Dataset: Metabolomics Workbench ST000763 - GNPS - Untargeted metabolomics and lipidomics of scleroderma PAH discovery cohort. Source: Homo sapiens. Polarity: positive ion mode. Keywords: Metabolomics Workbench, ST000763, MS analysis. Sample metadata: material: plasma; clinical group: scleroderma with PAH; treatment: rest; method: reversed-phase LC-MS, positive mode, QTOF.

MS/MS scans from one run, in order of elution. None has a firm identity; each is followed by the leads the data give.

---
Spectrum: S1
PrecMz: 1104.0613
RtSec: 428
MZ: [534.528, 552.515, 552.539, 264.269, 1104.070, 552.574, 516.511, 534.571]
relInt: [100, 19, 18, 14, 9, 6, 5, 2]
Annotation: Tentative composition C70H139N2O6+. Much of the strong signal is not assigned to this ion.

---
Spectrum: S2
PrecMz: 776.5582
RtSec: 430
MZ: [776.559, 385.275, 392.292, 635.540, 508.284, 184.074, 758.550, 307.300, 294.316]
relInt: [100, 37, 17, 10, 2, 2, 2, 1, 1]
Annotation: Tentatively the lipid PE O-40:7 (C45H78NO7P, [M+H]+). (p = 0.51).
Fragment ions: 184.074 C5H15NO4P+ | 392.292 C20H43NO4P+ | 508.284 C27H43NO6P+ | 635.540 C43H71O3+ | 758.550 C45H77NO6P+ | 776.559 C45H79NO7P+ precursor

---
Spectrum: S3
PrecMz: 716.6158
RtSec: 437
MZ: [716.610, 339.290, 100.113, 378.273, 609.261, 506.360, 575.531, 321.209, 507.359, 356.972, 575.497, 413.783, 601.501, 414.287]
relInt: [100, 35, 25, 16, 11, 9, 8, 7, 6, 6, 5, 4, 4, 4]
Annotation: Low-mass fragments fit 100.113 C6H14N+.

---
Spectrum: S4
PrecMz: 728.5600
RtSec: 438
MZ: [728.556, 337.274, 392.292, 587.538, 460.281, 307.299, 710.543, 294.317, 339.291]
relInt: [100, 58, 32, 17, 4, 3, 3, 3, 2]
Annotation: Tentatively the lipid PE O-36:3 (C41H78NO7P, [M+H]+). (p = 0.52).
Fragment ions: 294.317 C20H40N+ | 307.299 C21H39O+ | 337.274 C21H37O3+ | 392.292 C20H43NO4P+ | 460.281 C23H43NO6P+ | 587.538 C39H71O3+ | 728.556 C41H79NO7P+ precursor

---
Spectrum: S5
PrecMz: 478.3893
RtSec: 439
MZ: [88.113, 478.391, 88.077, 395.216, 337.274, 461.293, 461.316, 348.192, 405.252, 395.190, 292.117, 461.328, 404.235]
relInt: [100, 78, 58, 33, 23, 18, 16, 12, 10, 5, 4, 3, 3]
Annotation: Tentative composition C29H52NO4+. This scan alone may not settle the call.

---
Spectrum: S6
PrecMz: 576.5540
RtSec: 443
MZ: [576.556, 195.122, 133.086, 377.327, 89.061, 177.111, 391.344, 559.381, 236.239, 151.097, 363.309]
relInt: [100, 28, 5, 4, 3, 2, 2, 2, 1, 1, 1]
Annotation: C34H74NO5+; most likely C34H70O5 as [M+NH4]+. No structure assigned. (p = 0.84).
Structure candidates for C34H70O5 [M+NH4]+, most likely first: CCCCCCCCCCCCCCCCCCCCCCCCCCOCCOCCOCCOCCO (in silico), p=17% | CCCCCCCCCCCCCOCCOCCOCCOCCOCCCCCCCCCCCCC, p=7% | something else, p=76%
Fragment ions: 195.122 C8H19O5+ | 236.239 C16H30N+ | 377.327 C21H45O5+ | 391.344 C22H47O5+ | 576.556 C34H74NO5+ precursor

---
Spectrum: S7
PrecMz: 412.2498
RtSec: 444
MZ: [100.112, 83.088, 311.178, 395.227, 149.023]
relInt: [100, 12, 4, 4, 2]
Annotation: Tentative formulas, best first: C25H34NO4+ 0.20. Low-mass fragments fit 100.112 C6H14N+.

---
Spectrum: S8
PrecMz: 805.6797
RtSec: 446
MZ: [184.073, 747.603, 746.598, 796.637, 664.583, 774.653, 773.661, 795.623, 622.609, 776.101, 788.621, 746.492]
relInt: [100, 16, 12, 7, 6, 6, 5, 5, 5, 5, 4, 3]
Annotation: Tentative composition C45H94N2O7P+. (p = 0.59).
Fragment ions: 184.073 C5H15NO4P+ | 747.603 C41H84N2O7P+

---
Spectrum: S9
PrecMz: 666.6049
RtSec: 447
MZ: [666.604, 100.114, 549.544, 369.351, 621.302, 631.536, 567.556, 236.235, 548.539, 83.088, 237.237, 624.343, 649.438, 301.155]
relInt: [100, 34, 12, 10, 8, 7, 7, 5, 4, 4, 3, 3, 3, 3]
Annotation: Tentative composition C41H80NO5+. This scan alone may not settle the call.

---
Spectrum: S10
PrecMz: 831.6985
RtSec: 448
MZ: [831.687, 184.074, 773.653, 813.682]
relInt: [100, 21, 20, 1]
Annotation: Probably SM 42:1;O3, C47H95N2O7P, as [M+H]+. This scan alone may not settle the call. (p = 0.77).
Fragment ions: 184.074 C5H15NO4P+ | 773.653 C44H90N2O6P+ | 813.682 C47H94N2O6P+ | 831.687 C47H96N2O7P+ precursor

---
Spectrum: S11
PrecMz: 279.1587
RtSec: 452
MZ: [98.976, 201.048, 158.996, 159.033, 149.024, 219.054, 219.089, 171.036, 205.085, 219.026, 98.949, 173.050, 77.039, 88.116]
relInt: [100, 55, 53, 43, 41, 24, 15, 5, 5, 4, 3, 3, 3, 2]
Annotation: Likely calcium adduct ion: CaC10H27N2O4+. (p = 0.73)

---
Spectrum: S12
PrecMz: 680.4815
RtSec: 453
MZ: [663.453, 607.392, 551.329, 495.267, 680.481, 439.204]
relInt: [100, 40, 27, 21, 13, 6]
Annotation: Likely Tris(2,4-di-tert-butylphenyl)phosphate, CC(C)(C)c1ccc(OP(=O)(Oc2ccc(C(C)(C)C)cc2C(C)(C)C)Oc2ccc(C(C)(C)C)cc2C(C)(C)C)c(C(C)(C)C)c1 (C42H63O4P, [M+NH4]+). Likely class: Organic phosphoric acids and derivatives. (p = 0.73).
Structure candidates for C42H63O4P [M+NH4]+, most likely first: Tris(2,4-di-tert-butylphenyl)phosphate, CC(C)(C)c1ccc(OP(=O)(Oc2ccc(C(C)(C)C)cc2C(C)(C)C)Oc2ccc(C(C)(C)C)cc2C(C)(C)C)c(C(C)(C)C)c1, p=73% | tris(3,5-ditert-butylphenyl) phosphate, CC(C)(C)c1cc(OP(=O)(Oc2cc(C(C)(C)C)cc(C(C)(C)C)c2)Oc2cc(C(C)(C)C)cc(C(C)(C)C)c2)cc(C(C)(C)C)c1, p=4% | something else, p=23%
Fragment ions: 439.204 C26H32O4P+ | 495.267 C30H40O4P+ | 551.329 C34H48O4P+ | 607.392 C38H56O4P+ | 663.453 C42H64O4P+ | 680.481 C42H67NO4P+ precursor

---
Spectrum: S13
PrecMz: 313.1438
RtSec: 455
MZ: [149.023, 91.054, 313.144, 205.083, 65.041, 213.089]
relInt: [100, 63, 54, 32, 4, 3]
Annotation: [M+H]+ of C19H20O4; probably Benzyl butyl phthalate, CCCCOC(=O)c1ccccc1C(=O)OCc1ccccc1 or a near isomer. Likely class: Benzene and substituted derivatives. (p = 0.81).
Structure candidates for C19H20O4 [M+H]+, most likely first: Benzyl butyl phthalate, CCCCOC(=O)c1ccccc1C(=O)OCc1ccccc1, p=45% | something else, p=55%
Fragment ions: 91.054 C7H7+ | 149.023 C8H5O3+ | 313.144 C19H21O4+ precursor

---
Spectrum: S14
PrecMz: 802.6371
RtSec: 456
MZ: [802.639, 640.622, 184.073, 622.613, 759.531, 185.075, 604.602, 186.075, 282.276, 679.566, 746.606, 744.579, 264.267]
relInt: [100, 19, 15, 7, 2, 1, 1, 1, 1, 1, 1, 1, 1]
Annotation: C45H89NO8P+; most likely C45H88NO8P as [M+H]+. No structure assigned. (p = 0.81).
Fragment ions: 184.073 C5H15NO4P+ | 604.602 C40H78NO2+ | 622.613 C40H80NO3+ | 640.622 C40H82NO4+ | 802.639 C45H89NO8P+ precursor

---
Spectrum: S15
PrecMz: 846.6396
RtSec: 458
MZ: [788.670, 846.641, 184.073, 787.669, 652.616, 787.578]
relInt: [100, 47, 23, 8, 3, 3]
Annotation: Tentative composition C50H89NO7P+. This scan alone may not settle the call. Much of the strong signal is not assigned to this ion.

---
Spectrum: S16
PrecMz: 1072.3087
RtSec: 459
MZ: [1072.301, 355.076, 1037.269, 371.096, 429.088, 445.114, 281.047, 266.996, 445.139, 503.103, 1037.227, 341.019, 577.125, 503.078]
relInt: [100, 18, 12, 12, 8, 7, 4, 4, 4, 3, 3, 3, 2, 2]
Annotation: Likely siloxane background ion. This scan alone may not settle the call. (p = 0.93)

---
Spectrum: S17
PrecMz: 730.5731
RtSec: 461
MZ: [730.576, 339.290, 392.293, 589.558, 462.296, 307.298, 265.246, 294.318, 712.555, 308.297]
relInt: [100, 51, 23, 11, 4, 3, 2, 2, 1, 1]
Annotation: Tentatively the lipid PE O-36:2 (C41H80NO7P, [M+H]+). (p = 0.55).
Fragment ions: 307.298 C21H39O+ | 339.290 C21H39O3+ | 462.296 C23H45NO6P+ | 589.558 C39H73O3+ | 730.576 C41H81NO7P+ precursor

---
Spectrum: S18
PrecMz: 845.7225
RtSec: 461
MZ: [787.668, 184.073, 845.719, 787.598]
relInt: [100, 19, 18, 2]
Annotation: Tentative composition C48H97N2O9+. Another ion of the same compound would help confirm this. (p = 0.64).
Fragment ions: 184.073 C9H12O4+• | 787.668 C46H91O9+ | 845.719 C48H97N2O9+ precursor

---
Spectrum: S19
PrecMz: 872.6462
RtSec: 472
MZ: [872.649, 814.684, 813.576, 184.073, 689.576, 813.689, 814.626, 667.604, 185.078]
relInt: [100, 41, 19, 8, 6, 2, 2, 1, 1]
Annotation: Composition C50H92NNaO7P+; not identified further.

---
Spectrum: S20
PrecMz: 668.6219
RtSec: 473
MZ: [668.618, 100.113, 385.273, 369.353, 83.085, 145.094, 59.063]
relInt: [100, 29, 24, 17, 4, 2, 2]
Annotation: Tentative composition C41H82NO5+. This scan alone may not settle the call.

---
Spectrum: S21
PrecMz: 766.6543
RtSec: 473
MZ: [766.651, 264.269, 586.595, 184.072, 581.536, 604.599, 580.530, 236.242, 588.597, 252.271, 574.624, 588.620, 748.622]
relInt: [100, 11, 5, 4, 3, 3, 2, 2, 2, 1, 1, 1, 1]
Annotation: Losses from the precursor: C6H10O5 to 604.599, C6H12O6 to 586.595.

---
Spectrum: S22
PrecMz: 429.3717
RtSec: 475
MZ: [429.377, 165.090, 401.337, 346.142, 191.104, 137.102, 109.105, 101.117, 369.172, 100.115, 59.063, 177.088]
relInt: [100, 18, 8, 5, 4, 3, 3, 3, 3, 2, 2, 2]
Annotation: Composition C29H49O2+; not identified further.

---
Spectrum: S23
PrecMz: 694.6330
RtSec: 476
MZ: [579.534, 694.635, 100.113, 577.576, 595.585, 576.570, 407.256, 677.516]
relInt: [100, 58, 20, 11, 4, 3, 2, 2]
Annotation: Tentative composition C43H84NO5+. (p = 0.70).
Fragment ions: 100.113 C6H14N+ | 577.576 C42H73+ | 579.534 C37H71O4+ | 694.635 C43H84NO5+ precursor

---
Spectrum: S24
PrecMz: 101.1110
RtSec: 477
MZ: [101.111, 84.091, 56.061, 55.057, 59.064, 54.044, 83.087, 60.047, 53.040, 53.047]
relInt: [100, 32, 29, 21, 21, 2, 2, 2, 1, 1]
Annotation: Losses from the precursor: C3H6 to 59.064.

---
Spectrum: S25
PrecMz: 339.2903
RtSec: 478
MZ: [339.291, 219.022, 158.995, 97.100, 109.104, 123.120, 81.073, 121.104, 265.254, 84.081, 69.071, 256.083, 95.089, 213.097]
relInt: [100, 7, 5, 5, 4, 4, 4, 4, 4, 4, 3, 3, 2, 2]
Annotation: Low-mass fragments fit 84.081 C5H10N+, 69.071 C5H9+.

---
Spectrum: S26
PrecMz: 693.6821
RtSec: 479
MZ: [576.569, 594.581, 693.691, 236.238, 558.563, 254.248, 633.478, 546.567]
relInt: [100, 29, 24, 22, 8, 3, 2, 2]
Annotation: Tentative formulas, best first: C44H89N2O3+ 0.16.

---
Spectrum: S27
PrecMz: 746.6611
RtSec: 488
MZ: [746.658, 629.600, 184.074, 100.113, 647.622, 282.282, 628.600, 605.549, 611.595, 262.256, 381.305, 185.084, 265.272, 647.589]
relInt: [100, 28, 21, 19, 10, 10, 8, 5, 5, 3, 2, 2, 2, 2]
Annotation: Low-mass fragments fit 100.113 C6H14N+.

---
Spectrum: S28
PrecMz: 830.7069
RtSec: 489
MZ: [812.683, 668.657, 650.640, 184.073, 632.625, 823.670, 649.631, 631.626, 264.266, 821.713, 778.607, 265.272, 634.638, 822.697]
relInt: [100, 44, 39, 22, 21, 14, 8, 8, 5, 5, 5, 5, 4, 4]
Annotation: Composition C48H96NO9+; not identified further. (p = 0.92).
Fragment ions: 184.073 C9H12O4+• | 632.625 C46H80+• | 649.631 C46H81O+ | 650.640 C46H82O+• | 668.657 C42H86NO4+

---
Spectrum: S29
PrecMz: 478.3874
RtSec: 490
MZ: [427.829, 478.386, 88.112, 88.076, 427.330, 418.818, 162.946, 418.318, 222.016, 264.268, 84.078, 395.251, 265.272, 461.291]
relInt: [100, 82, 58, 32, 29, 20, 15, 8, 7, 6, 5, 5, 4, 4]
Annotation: Tentative composition C29H52NO4+. This scan alone may not settle the call.
